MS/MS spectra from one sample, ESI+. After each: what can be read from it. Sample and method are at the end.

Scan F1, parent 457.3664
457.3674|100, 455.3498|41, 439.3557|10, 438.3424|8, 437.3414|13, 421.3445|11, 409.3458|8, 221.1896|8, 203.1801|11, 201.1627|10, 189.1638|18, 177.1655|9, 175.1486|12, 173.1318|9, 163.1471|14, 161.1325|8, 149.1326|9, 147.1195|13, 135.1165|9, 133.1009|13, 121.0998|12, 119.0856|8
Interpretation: Composition C30H49O3+; not identified further. Class: Prenol lipids. (p = 0.98). Eluted at 8.3 min.
Assigned peaks: 119.0856 = C9H11+; 133.1009 = C10H13+; 135.1165 = C10H15+; 149.1326 = C11H17+; 161.1325 = C12H17+; 163.1471 = C12H19+; 173.1318 = C13H17+; 175.1486 = C13H19+; 189.1638 = C14H21+; 201.1627 = C15H21+; 221.1896 = C15H25O+; 409.3458 = C29H45O+ (loss of CH4O2); 421.3445 = C30H45O+ (loss of 2 H2O); 439.3557 = C30H47O2+ (loss of H2O); 457.3674 = precursor
Candidates for C30H48O3 [M+H]+, with the chance of each: Oleanolic acid, CC1(C)CCC2(C(=O)O)CCC3(C)C(=CCC4C5(C)CCC(O)C(C)(C)C5CCC43C)C2C1 0.09; Katonic acid, CC1(C(=O)O)CCC2(C)CCC3(C)C(=CCC4C5(C)CCC(O)C(C)(C)C5CCC43C)C2C1 0.08; none of these 0.83

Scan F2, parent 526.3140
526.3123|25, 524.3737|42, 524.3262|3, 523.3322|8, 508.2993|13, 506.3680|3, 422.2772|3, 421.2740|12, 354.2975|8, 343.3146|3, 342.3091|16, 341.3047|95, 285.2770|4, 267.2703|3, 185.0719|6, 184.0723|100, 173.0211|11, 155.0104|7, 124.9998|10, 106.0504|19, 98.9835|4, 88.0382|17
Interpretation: Tentatively the lipid LPS 18:0 (C24H48NO9P, [M+H]+). (p = 0.56). Eluted at 8.3 min.
Assigned peaks: 88.0382 = C3H6NO2+; 98.9835 = H4O4P+; 106.0504 = C3H8NO3+; 124.9998 = C2H6O4P+; 155.0104 = C3H8O5P+; 173.0211 = C3H10O6P+; 184.0723 = C5H15NO4P+; 341.3047 = C21H41O3+ (loss of C3H8NO6P); 526.3123 = precursor

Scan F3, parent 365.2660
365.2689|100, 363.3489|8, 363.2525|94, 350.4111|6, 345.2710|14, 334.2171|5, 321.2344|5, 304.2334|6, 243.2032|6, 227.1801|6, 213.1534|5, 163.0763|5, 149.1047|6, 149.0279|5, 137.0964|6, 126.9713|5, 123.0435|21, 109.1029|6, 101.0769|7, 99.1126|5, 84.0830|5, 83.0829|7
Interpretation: Low-mass fragments fit 137.0964 C9H13O+, 123.0435 C7H7O2+. Eluted at 8.3 min.

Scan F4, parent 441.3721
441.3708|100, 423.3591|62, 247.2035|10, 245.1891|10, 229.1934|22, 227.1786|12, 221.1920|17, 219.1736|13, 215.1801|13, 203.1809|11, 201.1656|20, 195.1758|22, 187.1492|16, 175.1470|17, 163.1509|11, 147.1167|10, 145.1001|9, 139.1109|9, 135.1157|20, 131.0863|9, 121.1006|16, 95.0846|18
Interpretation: Composition C30H49O2+; not identified further. A better scan would help confirm this. Eluted at 8.3 min.

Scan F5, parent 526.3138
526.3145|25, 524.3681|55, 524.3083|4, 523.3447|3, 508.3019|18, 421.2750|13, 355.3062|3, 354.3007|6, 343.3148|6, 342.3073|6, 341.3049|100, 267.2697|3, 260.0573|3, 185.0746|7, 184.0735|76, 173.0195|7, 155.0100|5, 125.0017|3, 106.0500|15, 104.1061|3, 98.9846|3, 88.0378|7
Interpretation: Tentatively the lipid LPS 18:0 (C24H48NO9P, [M+H]+). (p = 0.56). Eluted at 8.3 min.
Assigned peaks: 106.0500 = C3H8NO3+; 155.0100 = C3H8O5P+; 184.0735 = C5H15NO4P+; 341.3049 = C21H41O3+ (loss of C3H8NO6P); 354.3007 = C21H40NO3+ (loss of C3H9O6P); 508.3019 = C24H47NO8P+ (loss of H2O); 526.3145 = precursor

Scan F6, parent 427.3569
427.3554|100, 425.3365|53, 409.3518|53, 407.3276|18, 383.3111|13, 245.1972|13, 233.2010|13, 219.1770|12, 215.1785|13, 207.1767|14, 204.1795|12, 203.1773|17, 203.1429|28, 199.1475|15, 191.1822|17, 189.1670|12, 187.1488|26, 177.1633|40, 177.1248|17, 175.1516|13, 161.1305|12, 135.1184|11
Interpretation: Ion formula probably C29H47O2+. Eluted at 8.3 min.

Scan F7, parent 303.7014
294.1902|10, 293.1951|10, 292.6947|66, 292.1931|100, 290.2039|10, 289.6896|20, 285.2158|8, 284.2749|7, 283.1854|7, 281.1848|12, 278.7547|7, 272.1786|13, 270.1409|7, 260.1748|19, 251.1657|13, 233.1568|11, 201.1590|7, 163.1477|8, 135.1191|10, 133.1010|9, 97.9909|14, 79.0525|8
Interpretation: Unassigned. Eluted at 8.4 min.

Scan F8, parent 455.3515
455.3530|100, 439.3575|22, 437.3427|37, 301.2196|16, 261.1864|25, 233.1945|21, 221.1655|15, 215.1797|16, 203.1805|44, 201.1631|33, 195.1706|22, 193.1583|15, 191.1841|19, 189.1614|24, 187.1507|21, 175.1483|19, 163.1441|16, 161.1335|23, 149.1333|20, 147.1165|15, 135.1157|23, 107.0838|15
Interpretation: Likely formula C30H46O3 ([M+H]+, ion C30H47O3+). Eluted at 8.4 min.

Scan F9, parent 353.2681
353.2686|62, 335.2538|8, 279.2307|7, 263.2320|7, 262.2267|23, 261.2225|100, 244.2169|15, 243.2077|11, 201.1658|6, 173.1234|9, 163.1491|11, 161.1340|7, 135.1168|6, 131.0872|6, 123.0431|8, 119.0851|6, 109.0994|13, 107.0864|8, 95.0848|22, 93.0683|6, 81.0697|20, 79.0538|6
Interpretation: Composition C21H37O4+; not identified further. A better scan would help confirm this. Eluted at 8.4 min.

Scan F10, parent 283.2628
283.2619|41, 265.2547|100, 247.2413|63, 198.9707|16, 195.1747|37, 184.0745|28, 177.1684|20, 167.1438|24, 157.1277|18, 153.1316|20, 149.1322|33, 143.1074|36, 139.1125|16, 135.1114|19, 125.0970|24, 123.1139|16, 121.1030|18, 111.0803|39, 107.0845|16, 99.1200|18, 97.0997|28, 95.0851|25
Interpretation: Mass differences fit 2 H2O to 247.2413. Low-mass fragments fit 111.0803 C7H11O+, 95.0851 C7H11+. Eluted at 8.4 min.

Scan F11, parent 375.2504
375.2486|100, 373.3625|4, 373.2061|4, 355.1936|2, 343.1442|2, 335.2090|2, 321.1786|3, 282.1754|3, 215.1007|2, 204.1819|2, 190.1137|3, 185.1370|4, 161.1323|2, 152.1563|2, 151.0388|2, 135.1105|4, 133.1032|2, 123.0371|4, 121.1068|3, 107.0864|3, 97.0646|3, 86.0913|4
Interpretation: Ion formula probably C21H36NaO4+. A better scan would help confirm this. Eluted at 8.4 min.

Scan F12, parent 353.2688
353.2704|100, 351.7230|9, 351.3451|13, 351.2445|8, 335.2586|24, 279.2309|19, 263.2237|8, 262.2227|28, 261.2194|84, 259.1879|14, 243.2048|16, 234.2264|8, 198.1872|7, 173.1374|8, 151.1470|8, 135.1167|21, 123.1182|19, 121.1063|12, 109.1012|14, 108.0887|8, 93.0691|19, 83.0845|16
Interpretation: Mass differences fit H2O to 335.2586. Low-mass fragments fit 135.1167 C10H15+, 109.1012 C8H13+, 93.0691 C7H9+. Eluted at 8.4 min.

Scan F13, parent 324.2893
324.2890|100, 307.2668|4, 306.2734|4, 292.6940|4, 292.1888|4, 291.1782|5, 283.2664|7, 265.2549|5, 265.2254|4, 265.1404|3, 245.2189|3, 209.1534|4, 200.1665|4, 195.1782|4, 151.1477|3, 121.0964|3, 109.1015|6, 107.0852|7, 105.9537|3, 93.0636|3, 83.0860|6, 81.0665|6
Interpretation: Composition C20H38NO2+; not identified further. Eluted at 8.4 min.

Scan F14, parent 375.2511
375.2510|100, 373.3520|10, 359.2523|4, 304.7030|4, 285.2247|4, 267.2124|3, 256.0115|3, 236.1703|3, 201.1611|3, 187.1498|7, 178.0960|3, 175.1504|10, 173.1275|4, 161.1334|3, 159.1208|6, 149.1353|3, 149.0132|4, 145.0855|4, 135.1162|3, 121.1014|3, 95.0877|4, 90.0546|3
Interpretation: Ion formula probably C21H36NaO4+. A better scan would help confirm this. Eluted at 8.4 min.

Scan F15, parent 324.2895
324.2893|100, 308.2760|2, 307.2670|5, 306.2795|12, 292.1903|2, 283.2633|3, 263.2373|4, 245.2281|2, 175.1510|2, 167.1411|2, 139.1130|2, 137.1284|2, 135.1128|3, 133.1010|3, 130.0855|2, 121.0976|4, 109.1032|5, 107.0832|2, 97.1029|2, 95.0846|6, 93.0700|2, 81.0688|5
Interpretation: Likely formula C20H37NO2 ([M+H]+, ion C20H38NO2+). Eluted at 8.4 min.

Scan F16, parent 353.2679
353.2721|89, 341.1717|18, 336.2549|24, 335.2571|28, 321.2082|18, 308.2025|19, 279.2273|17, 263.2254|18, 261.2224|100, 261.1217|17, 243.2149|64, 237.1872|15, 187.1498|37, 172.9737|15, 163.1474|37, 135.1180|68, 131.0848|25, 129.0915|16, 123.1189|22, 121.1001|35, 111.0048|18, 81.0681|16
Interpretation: Mass differences fit H2O to 335.2571. Low-mass fragments fit 163.1474 C12H19+, 131.0848 C10H11+. Eluted at 8.4 min.

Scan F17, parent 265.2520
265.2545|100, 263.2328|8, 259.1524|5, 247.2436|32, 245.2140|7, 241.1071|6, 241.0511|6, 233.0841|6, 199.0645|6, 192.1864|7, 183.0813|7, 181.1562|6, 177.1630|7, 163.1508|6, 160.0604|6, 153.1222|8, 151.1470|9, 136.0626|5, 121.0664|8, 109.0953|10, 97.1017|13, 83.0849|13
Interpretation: Low-mass fragments fit 83.0849 C6H11+. Eluted at 8.5 min.

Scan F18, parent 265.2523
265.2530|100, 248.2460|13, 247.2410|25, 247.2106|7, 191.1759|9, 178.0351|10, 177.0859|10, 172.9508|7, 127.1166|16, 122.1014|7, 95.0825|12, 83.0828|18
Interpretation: Ion formula probably C18H33O+. Eluted at 8.5 min.

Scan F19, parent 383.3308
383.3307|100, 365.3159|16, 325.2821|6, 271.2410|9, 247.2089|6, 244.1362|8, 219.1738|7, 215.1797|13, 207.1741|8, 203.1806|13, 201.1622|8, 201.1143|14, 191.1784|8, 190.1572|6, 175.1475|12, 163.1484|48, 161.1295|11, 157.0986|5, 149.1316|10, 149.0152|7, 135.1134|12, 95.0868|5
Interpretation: Ion formula probably C27H43O+. Eluted at 8.5 min.

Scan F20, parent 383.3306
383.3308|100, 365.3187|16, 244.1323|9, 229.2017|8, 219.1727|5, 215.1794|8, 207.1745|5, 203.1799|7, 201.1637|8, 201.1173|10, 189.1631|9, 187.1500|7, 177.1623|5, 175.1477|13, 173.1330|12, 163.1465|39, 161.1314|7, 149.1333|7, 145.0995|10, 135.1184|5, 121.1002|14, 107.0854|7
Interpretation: Composition C27H43O+; not identified further. Eluted at 8.5 min.

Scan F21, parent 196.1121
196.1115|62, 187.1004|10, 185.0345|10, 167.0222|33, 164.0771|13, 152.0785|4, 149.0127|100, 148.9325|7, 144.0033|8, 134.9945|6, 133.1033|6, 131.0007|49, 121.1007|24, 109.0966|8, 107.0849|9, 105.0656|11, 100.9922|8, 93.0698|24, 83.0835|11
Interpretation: Ion formula probably C14H14N+. May be an in-source fragment. Much of the strong signal is not assigned to this ion. Eluted at 8.5 min.

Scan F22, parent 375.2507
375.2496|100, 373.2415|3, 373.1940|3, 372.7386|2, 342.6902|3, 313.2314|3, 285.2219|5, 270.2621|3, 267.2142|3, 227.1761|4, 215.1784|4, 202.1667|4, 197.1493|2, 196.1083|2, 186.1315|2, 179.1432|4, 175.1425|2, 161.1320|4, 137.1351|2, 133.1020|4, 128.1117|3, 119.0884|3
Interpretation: Ion formula probably C21H36NaO4+. A better scan would help confirm this. Eluted at 8.6 min.

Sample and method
Organism: Mus musculus
Acquired on: maXis
Preparation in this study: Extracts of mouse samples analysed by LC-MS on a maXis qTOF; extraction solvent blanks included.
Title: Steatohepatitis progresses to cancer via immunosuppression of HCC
